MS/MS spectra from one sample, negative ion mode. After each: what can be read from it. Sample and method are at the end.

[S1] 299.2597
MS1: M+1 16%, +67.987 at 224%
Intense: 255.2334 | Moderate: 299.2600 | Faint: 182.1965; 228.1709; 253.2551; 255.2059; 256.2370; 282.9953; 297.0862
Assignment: A weak lead: FA 18:0;O, C18H36O3, [M-H]-. (p = 0.56). Eluted at 429 s. Collision energy 30.
Annotated peaks: 255.2334 = C16H31O2- (C2H4O lost); 299.2600 = C18H35O3- (precursor)

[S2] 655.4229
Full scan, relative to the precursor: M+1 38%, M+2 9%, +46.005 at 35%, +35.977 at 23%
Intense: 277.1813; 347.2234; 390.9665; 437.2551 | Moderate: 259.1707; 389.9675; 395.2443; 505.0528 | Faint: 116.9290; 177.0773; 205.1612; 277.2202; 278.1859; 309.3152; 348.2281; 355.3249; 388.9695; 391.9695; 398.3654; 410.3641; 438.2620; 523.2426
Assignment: [M-H]- of C39H60O8; best candidate, uncertain: CC(C)(C)c1cc(CCC(=O)OCC(CO)(CO)COC(=O)CCc2cc(C(C)(C)C)c(O)c(C(C)(C)C)c2)cc(C(C)(C)C)c1O. Class: Benzene and substituted derivatives. (p = 0.61). Eluted at 444 s. Collision energy 30.
Annotated peaks: 177.0773 = C7H13O5-; 205.1612 = C14H21O-; 259.1707 = C17H23O2-; 277.1813 = C17H25O3-; 347.2234 = C21H31O4-; 395.2443 = C22H35O6-; 437.2551 = C24H37O7-
Ranked candidates for C39H60O8 [M-H]-: CC(C)(C)c1cc(CCC(=O)OCC(CO)(CO)COC(=O)CCc2cc(C(C)(C)C)c(O)c(C(C)(C)C)c2)cc(C(C)(C)C)c1O 0.61; none of these 0.39

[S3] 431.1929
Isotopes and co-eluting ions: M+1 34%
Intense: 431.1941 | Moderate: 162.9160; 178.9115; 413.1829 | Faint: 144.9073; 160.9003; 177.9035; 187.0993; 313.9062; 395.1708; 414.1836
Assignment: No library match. No confident formula. Losses from the precursor: H2O to 413.1829, 2 H2O to 395.1708. Eluted at 437 s. Collision energy 30.

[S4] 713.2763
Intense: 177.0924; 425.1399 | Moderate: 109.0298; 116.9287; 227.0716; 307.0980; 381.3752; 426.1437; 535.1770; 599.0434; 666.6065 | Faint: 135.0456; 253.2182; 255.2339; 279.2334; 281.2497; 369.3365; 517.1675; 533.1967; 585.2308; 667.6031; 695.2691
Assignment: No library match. Tentative formulas, best first: C44H41O9-, score 0.82. The first would be C44H42O9 as [M-H]-. Under C44H41O9-: fragment formulas: 695.2691 C44H39O8-, 585.2308 C38H33O6-, 535.1770 C33H27O7-, 517.1675 C33H25O6-, 425.1399 C27H21O5-, 307.0980 C19H15O4-, 227.0716 C14H11O3-, 177.0924 C11H13O2-, 135.0456 C8H7O2-, 109.0298 C6H5O2-. The spectrum may be mixed. Eluted at 426 s. Collision energy 30.

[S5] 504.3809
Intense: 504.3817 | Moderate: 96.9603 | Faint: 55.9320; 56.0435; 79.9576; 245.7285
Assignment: Ion formula probably C31H51O5-. What was isolated is the M+1 isotope of that ion. Eluted at 417 s. Collision energy 30.

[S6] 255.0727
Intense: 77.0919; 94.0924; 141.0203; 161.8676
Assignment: Ion formula probably C8H15O9-. Eluted at 442 s. Collision energy 30.

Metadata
Mass spectrometer: Thermo Orbitrap Exploris 120
Study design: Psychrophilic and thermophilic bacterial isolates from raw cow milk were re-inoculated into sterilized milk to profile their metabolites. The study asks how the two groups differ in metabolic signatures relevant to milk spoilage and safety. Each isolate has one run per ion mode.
Method: negative ion mode
Strain: isolate D73
Material: sterilized milk culture
Group: psychrophile
Treatment: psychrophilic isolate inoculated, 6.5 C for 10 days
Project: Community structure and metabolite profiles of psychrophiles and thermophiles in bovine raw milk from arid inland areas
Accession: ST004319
